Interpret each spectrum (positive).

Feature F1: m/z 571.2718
mz 116.069 intens 25 / mz 126.052 intens 18 / mz 185.056 intens 93 / mz 185.167 intens 21 / mz 187.107 intens 999 C8H15N2O3+ / mz 188.109 intens 81 / mz 189.087 intens 17 / mz 201.123 intens 35 / mz 213.158 intens 17 / mz 240.097 intens 135 C10H14N3O4+ / mz 241.099 intens 27 / mz 242.077 intens 18 / mz 244.130 intens 70 / mz 258.107 intens 127 C10H16N3O5+ / mz 259.111 intens 17 / mz 268.093 intens 571 / mz 269.095 intens 88 / mz 286.103 intens 312 / mz 286.175 intens 14 / mz 287.112 intens 50 / mz 313.147 intens 14 / mz 331.160 intens 22 / mz 339.169 intens 88 / mz 340.162 intens 17 / mz 357.170 intens 19 / mz 367.161 intens 148 / mz 368.163 intens 36 / mz 385.169 intens 39
Assignment: Likely formula C24H38N6O10 ([M+H]+, ion C24H39N6O10+). tR 124 s.

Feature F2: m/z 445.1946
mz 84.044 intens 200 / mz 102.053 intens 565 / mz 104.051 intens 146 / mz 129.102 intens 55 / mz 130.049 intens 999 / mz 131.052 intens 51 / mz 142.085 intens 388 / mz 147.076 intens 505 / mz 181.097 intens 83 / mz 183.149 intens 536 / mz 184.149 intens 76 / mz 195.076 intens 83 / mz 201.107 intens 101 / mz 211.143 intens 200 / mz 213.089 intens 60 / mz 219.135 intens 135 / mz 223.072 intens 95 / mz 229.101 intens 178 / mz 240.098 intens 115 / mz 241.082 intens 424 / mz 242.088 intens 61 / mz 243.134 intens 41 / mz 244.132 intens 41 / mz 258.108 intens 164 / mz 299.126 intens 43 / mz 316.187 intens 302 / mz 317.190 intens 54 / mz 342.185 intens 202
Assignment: By mass alone: 102.053 C4H8NO2+, 84.044 C4H6NO+. Commonly read as 84.044 (glutamate or glutamine fragment), though other structures fit. Formula candidates: C21H30N2NaO7+, score 0.08. tR 142 s.

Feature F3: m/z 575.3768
mz 120.080 intens 293 C8H10N+ / mz 171.111 intens 331 C8H15N2O2+ / mz 175.106 intens 356 C7H15N2O3+ / mz 185.091 intens 246 C8H13N2O3+ / mz 195.109 intens 106 / mz 217.084 intens 105 / mz 217.132 intens 589 C13H17N2O+ / mz 226.116 intens 322 / mz 229.154 intens 999 C11H21N2O3+ / mz 234.107 intens 96 C8H16N3O5+ / mz 244.127 intens 102 C10H18N3O4+ / mz 245.095 intens 146 / mz 245.129 intens 262 C14H17N2O2+ / mz 259.075 intens 117 / mz 268.124 intens 132 C7H18N5O6+ / mz 288.195 intens 384 C18H26NO2+ / mz 302.147 intens 97 / mz 312.193 intens 231 / mz 314.134 intens 106 / mz 323.171 intens 124 / mz 331.161 intens 551 C13H23N4O6+ / mz 332.127 intens 161 / mz 350.138 intens 217 / mz 358.179 intens 97 / mz 376.184 intens 288 C14H26N5O7+ / mz 428.213 intens 895 / mz 429.214 intens 239 / mz 514.286 intens 249
Assignment: Ion formula probably C26H51N6O8+. tR 134 s.

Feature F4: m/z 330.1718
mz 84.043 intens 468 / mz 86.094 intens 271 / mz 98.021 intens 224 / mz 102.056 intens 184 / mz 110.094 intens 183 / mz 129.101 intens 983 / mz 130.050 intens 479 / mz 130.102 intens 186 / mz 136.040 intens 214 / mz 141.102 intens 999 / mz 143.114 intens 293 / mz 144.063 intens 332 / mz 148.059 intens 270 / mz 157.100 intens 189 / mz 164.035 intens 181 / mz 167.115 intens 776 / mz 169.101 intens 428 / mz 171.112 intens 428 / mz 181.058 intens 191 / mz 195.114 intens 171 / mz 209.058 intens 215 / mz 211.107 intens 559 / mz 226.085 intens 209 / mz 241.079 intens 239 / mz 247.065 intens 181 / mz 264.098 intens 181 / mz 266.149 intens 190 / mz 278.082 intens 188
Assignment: By mass alone: 169.101 C13H13+, 130.050 C5H8NO3+. tR 115 s.

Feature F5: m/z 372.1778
mz 84.042 intens 321 / mz 86.095 intens 425 C5H12N+ / mz 102.052 intens 308 / mz 110.070 intens 120 C5H8N3+ / mz 120.083 intens 55 / mz 129.063 intens 84 / mz 129.104 intens 71 / mz 130.049 intens 521 C5H8NO3+ / mz 131.052 intens 35 / mz 141.065 intens 77 C6H9N2O2+ / mz 148.061 intens 443 C5H10NO4+ / mz 152.106 intens 78 C9H14NO+ / mz 158.088 intens 36 / mz 167.087 intens 44 / mz 179.096 intens 33 / mz 185.124 intens 41 / mz 197.128 intens 999 C10H17N2O2+ / mz 198.130 intens 136 / mz 215.139 intens 174 C10H19N2O3+ / mz 224.112 intens 32 / mz 225.120 intens 57 / mz 226.158 intens 46 / mz 235.121 intens 31 / mz 241.137 intens 36 / mz 243.111 intens 32 / mz 253.094 intens 31 / mz 261.146 intens 61 / mz 266.125 intens 38
Assignment: Likely formula C16H25N3O7 ([M+H]+, ion C16H26N3O7+). tR 141 s.
Chance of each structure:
  CC(C)CC(NC(=O)C1CCC(=O)N1)C(=O)NC(CCC(=O)O)C(=O)O as [M+H]+ (in silico) (0.15)
  Glu-Leu-Glu, CC(C)CC(NC(=O)C(N)CCC(=O)O)C(=O)NC(CCC(=O)O)C(=O)O as [M+H-H2O]+ (0.10)
  none of these (0.75)

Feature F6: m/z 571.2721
mz 110.069 intens 18 / mz 147.080 intens 16 / mz 185.054 intens 128 C7H9N2O4+ / mz 186.056 intens 19 / mz 187.107 intens 999 C8H15N2O3+ / mz 188.110 intens 106 / mz 189.111 intens 18 / mz 217.135 intens 17 / mz 227.111 intens 29 / mz 240.097 intens 109 C10H14N3O4+ / mz 242.078 intens 23 / mz 244.130 intens 69 / mz 245.136 intens 17 / mz 258.110 intens 138 / mz 268.092 intens 567 C11H14N3O5+ / mz 269.092 intens 65 C15H13N2O3+ / mz 285.116 intens 16 / mz 286.104 intens 323 / mz 286.177 intens 20 / mz 287.105 intens 45 / mz 313.149 intens 17 / mz 339.165 intens 76 / mz 357.179 intens 20 / mz 367.161 intens 189 / mz 368.166 intens 34 / mz 385.175 intens 47 C21H25N2O5+ / mz 428.222 intens 16 / mz 569.266 intens 25
Assignment: Likely formula C24H38N6O10 ([M+H]+, ion C24H39N6O10+). tR 123 s.

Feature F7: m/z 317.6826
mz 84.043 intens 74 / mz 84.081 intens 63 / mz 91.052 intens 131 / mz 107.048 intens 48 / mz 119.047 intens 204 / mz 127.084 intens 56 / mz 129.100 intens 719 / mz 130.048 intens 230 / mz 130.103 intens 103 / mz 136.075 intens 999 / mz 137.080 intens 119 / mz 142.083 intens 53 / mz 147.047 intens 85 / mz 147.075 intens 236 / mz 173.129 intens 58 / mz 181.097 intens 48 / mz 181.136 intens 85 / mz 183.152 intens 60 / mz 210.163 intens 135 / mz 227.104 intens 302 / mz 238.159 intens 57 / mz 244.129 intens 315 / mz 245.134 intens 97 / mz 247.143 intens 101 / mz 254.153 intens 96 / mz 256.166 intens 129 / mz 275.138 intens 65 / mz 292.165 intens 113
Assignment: By mass alone: 84.081 C5H10N+. tR 133 s.

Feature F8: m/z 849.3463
mz 203.103 intens 187 / mz 231.096 intens 357 / mz 242.150 intens 325 / mz 244.093 intens 279 / mz 245.077 intens 844 / mz 246.081 intens 87 / mz 262.104 intens 613 / mz 328.114 intens 96 / mz 346.125 intens 611 / mz 347.129 intens 96 / mz 358.160 intens 404 / mz 374.118 intens 89 / mz 375.187 intens 304 / mz 447.173 intens 183 / mz 457.155 intens 231 / mz 475.169 intens 999 / mz 476.172 intens 192 / mz 486.220 intens 89 / mz 560.257 intens 235 / mz 570.242 intens 252 / mz 588.252 intens 621 / mz 589.254 intens 146 / mz 605.278 intens 91 / mz 698.298 intens 96 / mz 716.310 intens 343 / mz 717.314 intens 109 / mz 832.319 intens 84 C33H50N7O18+ / mz 849.349 intens 897 C33H53N8O18+ precursor
Assignment: Ion formula probably C33H53N8O18+. tR 120 s.

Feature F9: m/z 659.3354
mz 132.076 intens 166 C4H10N3O2+ / mz 157.097 intens 116 C7H13N2O2+ / mz 171.111 intens 233 C8H15N2O2+ / mz 214.118 intens 154 C9H16N3O3+ / mz 226.084 intens 187 / mz 241.081 intens 84 / mz 243.108 intens 573 / mz 244.110 intens 92 / mz 258.108 intens 330 / mz 259.093 intens 238 / mz 270.183 intens 205 C18H24NO+ / mz 271.140 intens 214 / mz 276.119 intens 319 / mz 310.104 intens 96 / mz 314.100 intens 130 / mz 339.203 intens 212 / mz 355.125 intens 287 / mz 356.109 intens 209 / mz 373.136 intens 418 C14H21N4O8+ / mz 384.224 intens 380 / mz 385.228 intens 83 / mz 390.162 intens 484 / mz 401.251 intens 138 / mz 495.256 intens 117 / mz 512.284 intens 200 / mz 529.229 intens 123 / mz 642.310 intens 182 C27H44N7O11+ / mz 659.336 intens 999 C27H47N8O11+ precursor
Assignment: Likely formula C27H46N8O11 ([M+H]+, ion C27H47N8O11+). tR 113 s.
Chance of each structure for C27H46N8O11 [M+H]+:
  CCC(C)C(N)C(=O)NCC(=O)NC(C(=O)NC(CC(N)=O)C(=O)NC(CCC(N)=O)C(=O)NC(CCC(=O)O)C(=O)O)C(C)C (in silico) (0.16)
  none of these (0.84)

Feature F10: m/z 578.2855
mz 120.045 intens 62 / mz 130.086 intens 56 C6H12NO2+ / mz 155.081 intens 49 C7H11N2O2+ / mz 167.081 intens 58 C8H11N2O2+ / mz 175.107 intens 82 C7H15N2O3+ / mz 181.096 intens 81 C9H13N2O2+ / mz 185.092 intens 297 C8H13N2O3+ / mz 203.102 intens 142 C8H15N2O4+ / mz 224.102 intens 48 C10H14N3O3+ / mz 229.154 intens 999 C11H21N2O3+ / mz 230.157 intens 133 / mz 245.095 intens 78 / mz 259.075 intens 153 / mz 267.135 intens 81 / mz 268.129 intens 179 / mz 286.139 intens 48 / mz 288.103 intens 49 / mz 312.192 intens 233 / mz 314.121 intens 48 / mz 332.127 intens 176 C13H22N3O5S+ / mz 350.138 intens 169 C13H24N3O6S+ / mz 358.179 intens 109 / mz 376.190 intens 300 / mz 377.193 intens 62 / mz 428.214 intens 47 / mz 514.287 intens 209 / mz 515.288 intens 60 / mz 578.285 intens 55 C24H44N5O9S+ precursor
Assignment: Likely formula C24H43N5O9S ([M+H]+, ion C24H44N5O9S+). tR 136 s.

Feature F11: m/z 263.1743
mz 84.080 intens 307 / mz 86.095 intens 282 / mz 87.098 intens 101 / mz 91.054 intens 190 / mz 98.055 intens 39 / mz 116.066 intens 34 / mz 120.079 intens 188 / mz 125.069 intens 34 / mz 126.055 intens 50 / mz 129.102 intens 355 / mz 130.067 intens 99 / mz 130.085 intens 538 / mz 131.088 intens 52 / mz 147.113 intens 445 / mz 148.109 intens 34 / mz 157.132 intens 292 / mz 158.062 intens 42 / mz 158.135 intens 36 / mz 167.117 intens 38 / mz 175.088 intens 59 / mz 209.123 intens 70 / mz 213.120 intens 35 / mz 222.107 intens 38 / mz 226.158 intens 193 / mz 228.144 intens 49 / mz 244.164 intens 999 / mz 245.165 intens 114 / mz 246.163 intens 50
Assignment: By mass alone: 91.054 C7H7+, 86.095 C5H12N+, 84.080 C5H10N+. Commonly read as 91.054 (benzyl or tropylium), 86.095 (leucine or isoleucine immonium), 84.080 (lysine or pipecolate immonium), though other structures fit. tR 129 s.

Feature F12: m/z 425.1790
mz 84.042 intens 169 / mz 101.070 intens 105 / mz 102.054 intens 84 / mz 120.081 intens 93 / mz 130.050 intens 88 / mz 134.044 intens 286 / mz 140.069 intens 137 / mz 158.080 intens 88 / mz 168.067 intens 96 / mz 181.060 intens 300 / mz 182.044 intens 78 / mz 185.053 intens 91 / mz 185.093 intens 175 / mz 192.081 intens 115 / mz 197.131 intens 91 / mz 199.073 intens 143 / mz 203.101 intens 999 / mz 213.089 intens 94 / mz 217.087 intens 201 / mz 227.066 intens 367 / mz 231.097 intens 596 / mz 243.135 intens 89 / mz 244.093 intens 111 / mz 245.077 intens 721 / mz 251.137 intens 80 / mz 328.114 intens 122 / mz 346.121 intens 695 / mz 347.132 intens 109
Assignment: Neutral losses: C6H6 to 347.132. By mass alone: 120.081 C8H10N+, 102.054 C4H8NO2+, 101.070 C4H9N2O+. tR 118 s.

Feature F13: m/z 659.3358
mz 129.100 intens 129 / mz 132.074 intens 269 / mz 157.096 intens 204 C7H13N2O2+ / mz 171.112 intens 423 C8H15N2O2+ / mz 214.118 intens 190 C9H16N3O3+ / mz 226.083 intens 251 / mz 241.081 intens 151 / mz 243.108 intens 999 / mz 244.098 intens 142 / mz 258.108 intens 514 / mz 259.094 intens 432 / mz 270.181 intens 314 C13H24N3O3+ / mz 271.140 intens 282 / mz 276.120 intens 364 / mz 314.099 intens 198 / mz 339.203 intens 242 / mz 355.125 intens 373 / mz 356.112 intens 348 / mz 367.198 intens 141 C17H27N4O5+ / mz 373.136 intens 553 C14H21N4O8+ / mz 384.224 intens 431 / mz 390.163 intens 534 / mz 399.202 intens 150 C20H31O8+ / mz 401.250 intens 208 / mz 495.258 intens 131 / mz 512.285 intens 210 / mz 642.317 intens 180 / mz 659.338 intens 952 C27H47N8O11+ precursor
Assignment: Likely formula C27H46N8O11 ([M+H]+, ion C27H47N8O11+). tR 114 s.
Chance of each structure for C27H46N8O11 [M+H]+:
  CCC(C)C(N)C(=O)NCC(=O)NC(C(=O)NC(CC(N)=O)C(=O)NC(CCC(N)=O)C(=O)NC(CCC(=O)O)C(=O)O)C(C)C (in silico) (0.16)
  none of these (0.84)

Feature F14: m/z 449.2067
mz 104.051 intens 390 C4H10NS+ / mz 112.074 intens 67 / mz 113.072 intens 40 / mz 116.069 intens 509 C5H10NO2+ / mz 117.072 intens 24 / mz 130.086 intens 470 C6H12NO2+ / mz 131.090 intens 59 / mz 141.065 intens 222 C6H9N2O2+ / mz 157.096 intens 271 C7H13N2O2+ / mz 159.077 intens 47 / mz 167.080 intens 74 C8H11N2O2+ / mz 175.107 intens 636 C7H15N2O3+ / mz 176.107 intens 43 C11H14NO+ / mz 182.080 intens 42 C9H12NO3+ / mz 185.092 intens 999 C8H13N2O3+ / mz 186.094 intens 112 / mz 187.095 intens 39 / mz 196.107 intens 63 C9H14N3O2+ / mz 199.106 intens 64 C9H15N2O3+ / mz 203.102 intens 460 C8H15N2O4+ / mz 204.106 intens 69 / mz 205.101 intens 96 C16H13+ / mz 244.113 intens 80 / mz 247.110 intens 335 C10H19N2O3S+ / mz 248.112 intens 35 / mz 272.108 intens 46 C16H18NOS+ / mz 288.135 intens 23 / mz 316.132 intens 98 C13H22N3O4S+
Assignment: [M+H]+ of C18H32N4O7S; a weak lead is CSCCC(NC(=O)C(NC(=O)C(N)C(C)O)C(C)O)C(=O)N1CCCC1C(=O)O or something close to it. tR 111 s.
Chance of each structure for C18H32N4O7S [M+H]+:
  CSCCC(NC(=O)C(NC(=O)C(N)C(C)O)C(C)O)C(=O)N1CCCC1C(=O)O (0.60)
  none of these (0.40)

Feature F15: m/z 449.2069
mz 104.052 intens 353 C4H10NS+ / mz 112.074 intens 72 C6H10NO+ / mz 113.073 intens 24 / mz 116.070 intens 452 C5H10NO2+ / mz 117.070 intens 29 / mz 130.085 intens 483 C6H12NO2+ / mz 131.086 intens 24 / mz 141.065 intens 178 C6H9N2O2+ / mz 157.097 intens 200 C7H13N2O2+ / mz 159.076 intens 58 C6H11N2O3+ / mz 167.083 intens 83 C5H15N2O2S+ / mz 175.106 intens 598 C7H15N2O3+ / mz 176.109 intens 37 / mz 185.091 intens 999 C8H13N2O3+ / mz 186.095 intens 89 / mz 196.109 intens 48 C6H18N3O2S+ / mz 199.107 intens 74 C9H15N2O3+ / mz 203.103 intens 417 C8H15N2O4+ / mz 204.105 intens 60 / mz 205.098 intens 92 / mz 215.085 intens 26 / mz 233.095 intens 33 / mz 244.111 intens 85 / mz 247.111 intens 319 C10H19N2O3S+ / mz 271.106 intens 21 / mz 272.107 intens 66 / mz 316.132 intens 153 C13H22N3O4S+ / mz 317.135 intens 22
Assignment: [M+H]+ of C18H32N4O7S; a weak lead is CSCCC(NC(=O)C(NC(=O)C(N)C(C)O)C(C)O)C(=O)N1CCCC1C(=O)O or something close to it. Likely class: Carboxylic acids and derivatives. tR 109 s.
Chance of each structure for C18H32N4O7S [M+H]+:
  CSCCC(NC(=O)C(NC(=O)C(N)C(C)O)C(C)O)C(=O)N1CCCC1C(=O)O (0.60)
  none of these (0.40)

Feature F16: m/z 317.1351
mz 84.044 intens 738 C4H6NO+ / mz 86.093 intens 161 / mz 102.051 intens 315 / mz 102.090 intens 505 C5H12NO+ / mz 110.070 intens 186 / mz 111.051 intens 173 / mz 115.035 intens 186 / mz 116.071 intens 202 C5H10NO2+ / mz 123.117 intens 294 C9H15+ / mz 126.053 intens 212 C6H8NO2+ / mz 128.105 intens 239 / mz 129.102 intens 294 C6H13N2O+ / mz 130.049 intens 999 C5H8NO3+ / mz 130.095 intens 206 / mz 132.095 intens 181 / mz 142.086 intens 899 C7H12NO2+ / mz 143.112 intens 358 / mz 148.060 intens 450 C5H10NO4+ / mz 154.046 intens 141 / mz 156.112 intens 173 / mz 159.058 intens 270 / mz 171.078 intens 579 / mz 175.118 intens 852 / mz 183.149 intens 435 C10H19N2O+ / mz 244.164 intens 149 / mz 271.179 intens 192 / mz 288.204 intens 509 / mz 298.192 intens 247
Assignment: Likely formula C13H20N2O7 ([M+H]+, ion C13H21N2O7+). A better scan would help confirm this. tR 149 s.

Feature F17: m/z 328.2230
mz 86.095 intens 607 C5H12N+ / mz 87.097 intens 38 / mz 110.071 intens 18 / mz 114.092 intens 17 / mz 116.069 intens 999 C5H10NO2+ / mz 117.072 intens 85 / mz 185.165 intens 655 C10H21N2O+ / mz 186.168 intens 57 / mz 213.155 intens 30 / mz 229.158 intens 70
Assignment: [M+H]+ of C16H29N3O4; a weak lead is Leu-Val-Pro, CC(C)CC(N)C(=O)NC(C(=O)N1CCCC1C(=O)O)C(C)C or something close to it. Likely class: Carboxylic acids and derivatives. tR 122 s.
Chance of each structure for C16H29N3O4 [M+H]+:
  Ile-Val-Pro, CCC(C)C(N)C(=O)NC(C(=O)N1CCCC1C(=O)O)C(C)C (0.10)
  Val-Ile-Pro, CCC(C)C(NC(=O)C(N)C(C)C)C(=O)N1CCCC1C(=O)O (0.08)
  Leu-Val-Pro, CC(C)CC(N)C(=O)NC(C(=O)N1CCCC1C(=O)O)C(C)C (0.06)
  Val-Leu-Pro, CC(C)CC(NC(=O)C(N)C(C)C)C(=O)N1CCCC1C(=O)O (0.04)
  none of these (0.72)

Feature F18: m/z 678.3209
mz 147.076 intens 115 C5H11N2O3+ / mz 211.144 intens 32 / mz 227.104 intens 51 / mz 235.082 intens 439 C10H11N4O3+ / mz 236.084 intens 51 / mz 244.129 intens 999 / mz 245.133 intens 125 / mz 246.132 intens 25 / mz 280.164 intens 23 / mz 294.118 intens 61 / mz 304.104 intens 700 / mz 305.107 intens 113 / mz 322.115 intens 778 / mz 323.117 intens 102 / mz 357.214 intens 56 / mz 389.194 intens 235 / mz 390.195 intens 54 / mz 407.204 intens 470 / mz 408.208 intens 100 / mz 417.189 intens 659 / mz 418.192 intens 160 / mz 419.194 intens 23 / mz 435.199 intens 703 / mz 436.202 intens 176 / mz 437.203 intens 28 / mz 514.243 intens 29 / mz 660.311 intens 28 / mz 678.321 intens 790 C29H44N9O10+ precursor
Assignment: Ion formula probably C29H44N9O10+. tR 108 s.

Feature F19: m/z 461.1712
mz 84.042 intens 87 / mz 86.094 intens 23 / mz 90.057 intens 35 / mz 102.054 intens 143 C4H8NO2+ / mz 104.050 intens 50 C7H6N+ / mz 122.057 intens 31 / mz 129.102 intens 26 / mz 130.048 intens 69 C5H8NO3+ / mz 139.086 intens 19 / mz 147.075 intens 29 / mz 155.080 intens 101 C7H11N2O2+ / mz 156.077 intens 19 / mz 160.041 intens 24 / mz 167.081 intens 999 C8H11N2O2+ / mz 168.084 intens 87 / mz 183.078 intens 32 / mz 195.074 intens 73 C9H11N2O3+ / mz 201.086 intens 553 C8H13N2O4+ / mz 202.087 intens 58 / mz 203.089 intens 24 / mz 215.085 intens 157 / mz 216.086 intens 24 / mz 217.083 intens 19 / mz 219.099 intens 22 / mz 226.155 intens 19 / mz 243.080 intens 67 / mz 261.089 intens 21 / mz 372.126 intens 21
Assignment: Ion formula probably C18H29N4O8S+. tR 139 s.

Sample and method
Source: Staphylococcus aureus
Mass spectrometer: impact
Study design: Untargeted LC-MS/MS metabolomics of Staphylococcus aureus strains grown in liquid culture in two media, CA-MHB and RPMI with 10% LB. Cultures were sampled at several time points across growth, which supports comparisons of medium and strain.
Sample metadata: method: positive polarity, MS2; medium: CA-MHB; strain: D592; time: 5.25 h
Dataset: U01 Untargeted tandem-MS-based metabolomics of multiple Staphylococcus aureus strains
